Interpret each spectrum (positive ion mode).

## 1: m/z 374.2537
59.0602:470, 74.0963:406 [C4H12N+], 88.1120:999 [C5H14N+], 102.1274:338 [C6H16N+], 324.7756:280
Annotation: Ion formula probably C19H36NO6+. A better scan would help confirm this. The spectrum may be mixed. Retention 928 s. CE 30.

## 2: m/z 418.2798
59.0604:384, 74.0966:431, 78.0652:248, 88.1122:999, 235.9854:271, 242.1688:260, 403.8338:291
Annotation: Ion formula probably C21H40NO7+. A better scan would help confirm this. Some main peaks are unassigned, so the spectrum may be mixed. The spectrum may be mixed. Retention 928 s. CE 30.

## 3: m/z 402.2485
54.9819:276, 59.0603:572, 74.0967:317 [C4H12N+], 88.1121:999 [C5H14N+], 102.1279:705 [C6H16N+], 237.7311:285, 343.2870:269, 389.0436:352
Annotation: Ion formula probably C20H36NO7+. A better scan would help confirm this. The spectrum may be mixed. Retention 928 s. CE 30.

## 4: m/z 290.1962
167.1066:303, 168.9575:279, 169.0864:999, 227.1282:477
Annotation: Ion formula probably C14H28NO5+. A better scan would help confirm this. Some main peaks are unassigned, so the spectrum may be mixed. The spectrum may be mixed. Retention 928 s. CE 30.

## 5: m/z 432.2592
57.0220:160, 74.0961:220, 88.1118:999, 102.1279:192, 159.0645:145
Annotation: Fragments with one fitting formula: 102.1279 C6H16N+, 88.1118 C5H14N+, 74.0961 C4H12N+. The spectrum may be mixed. Retention 928 s. CE 30.

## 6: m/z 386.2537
59.0604:180, 61.0403:154, 88.1120:999 [C5H14N+], 88.1178:163, 102.1271:199 [C6H16N+]
Annotation: Ion formula probably C20H36NO6+. A better scan would help confirm this. The spectrum may be mixed. Retention 928 s. CE 30.

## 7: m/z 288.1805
88.0757:444 [C4H10NO+], 89.0812:107, 106.0861:999 [C4H12NO2+ loss of C10H14O3], 155.1445:122, 227.2012:166
Annotation: Ion formula C14H26NO5+; adduct and structure open. A better scan would help confirm this. The spectrum may be mixed. Retention 928 s. CE 30.

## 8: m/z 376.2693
59.0604:568, 88.1120:999 [C5H14N+], 113.0602:320 [C6H9O2+], 197.7981:335
Annotation: Ion formula probably C19H38NO6+. A better scan would help confirm this. The spectrum may be mixed. Retention 928 s. CE 30.

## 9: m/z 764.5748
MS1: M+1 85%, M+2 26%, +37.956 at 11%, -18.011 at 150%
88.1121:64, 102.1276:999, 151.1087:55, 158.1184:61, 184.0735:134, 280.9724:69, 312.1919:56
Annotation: Fragments with one fitting formula: 102.1276 C6H16N+, 88.1121 C5H14N+. Retention 929 s. CE 30.

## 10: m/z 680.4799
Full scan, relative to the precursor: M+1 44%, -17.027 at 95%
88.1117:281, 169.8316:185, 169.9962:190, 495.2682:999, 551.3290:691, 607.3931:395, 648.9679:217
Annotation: Ion formula probably C42H67NO4P+. A better scan would help confirm this. Retention 929 s. CE 30.

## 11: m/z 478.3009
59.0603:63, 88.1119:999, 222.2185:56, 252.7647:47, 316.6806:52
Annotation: Fragments with one fitting formula: 88.1119 C5H14N+, 59.0603 C2H7N2+. The spectrum may be mixed. Retention 929 s. CE 30.

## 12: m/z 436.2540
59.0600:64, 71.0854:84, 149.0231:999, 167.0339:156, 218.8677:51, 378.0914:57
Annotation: Fragments with one fitting formula: 71.0854 C5H11+, 59.0600 C2H7N2+. The spectrum may be mixed. Retention 929 s. CE 30.

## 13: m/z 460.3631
59.0605:339, 88.1122:844, 102.1279:551, 119.0855:999 [C9H11+], 159.0658:832 [C7H11O4+], 315.7499:300, 383.3178:796
Annotation: Ion formula C25H50NO6+; adduct and structure open. Class: Glycerolipids. A better scan would help confirm this. The spectrum may be mixed. Retention 929 s. CE 30.

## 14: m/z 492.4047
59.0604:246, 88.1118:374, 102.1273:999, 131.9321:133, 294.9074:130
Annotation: Fragments with one fitting formula: 102.1273 C6H16N+, 88.1118 C5H14N+, 59.0604 C2H7N2+. The spectrum may be mixed. Retention 930 s. CE 30.

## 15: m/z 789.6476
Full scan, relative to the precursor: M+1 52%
184.0732:999 [C5H15NO4P+], 185.0765:60
Annotation: Ion formula probably C44H90N2O7P+. Retention 931 s. CE 30.

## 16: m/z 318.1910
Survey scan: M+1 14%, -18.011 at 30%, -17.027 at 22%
65.9522:519, 97.0648:999 [C6H9O+], 98.0313:489, 99.0438:999 [C5H7O2+], 101.0595:741 [C5H9O2+], 113.0596:747 [C6H9O2+]
Annotation: Ion formula probably C15H28NO6+. Retention 931 s. CE 30.

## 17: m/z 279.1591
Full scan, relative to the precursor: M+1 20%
57.0699:44 [C4H9+], 149.0231:999 [C8H5O3+ loss of C8H18O], 205.0869:43
Annotation: Ion C16H23O4+, likely [M+H]+ of C16H22O4; structure open. Retention 931 s. CE 30.
Possible structures for C16H22O4 [M+H]+ (probability): 0.32 Dibutyl phthalate, CCCCOC(=O)c1ccccc1C(=O)OCCCC | 0.08 Butyl isobutyl phthalate, CCCCOC(=O)c1ccccc1C(=O)OCC(C)C | 0.05 Octyl hydrogen phthalate, CCCCCCCCOC(=O)c1ccccc1C(=O)O | 0.04 Diisobutyl phthalate, CC(C)COC(=O)c1ccccc1C(=O)OCC(C)C | 0.51 not listed

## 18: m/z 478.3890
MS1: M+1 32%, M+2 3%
59.0604:90, 88.1119:999 [C5H14N+], 95.0855:48 [C7H11+], 99.0443:51 [C5H7O2+], 109.1013:48 [C8H13+], 169.0863:51 [C9H13O3+], 240.7362:43, 409.4735:50
Annotation: Ion formula probably C29H52NO4+. Retention 931 s. CE 30.

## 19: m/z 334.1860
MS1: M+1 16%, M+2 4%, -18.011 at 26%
95.0851:447 [C7H11+], 97.0645:999 [C6H9O+], 113.0602:448 [C6H9O2+], 113.9616:472, 131.0702:444 [C6H11O3+], 193.9304:388, 256.8780:444
Annotation: Ion C15H28NO7+, likely [M+NH4]+ of C15H24O7; structure open. A better scan would help confirm this. Retention 931 s. CE 30.

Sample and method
Source: Caenorhabditis elegans
Acquired on: Thermo Orbitrap ID-X Tribrid
Run details: method: positive mode lipidomics, C18; genotype: osm-8(dr170) mutant; time: day 1 adult; medium: NGM plates with OP50, 51 mM NaCl; material: whole worms (day 1 adults); sample source: C.Elegans tissue
Data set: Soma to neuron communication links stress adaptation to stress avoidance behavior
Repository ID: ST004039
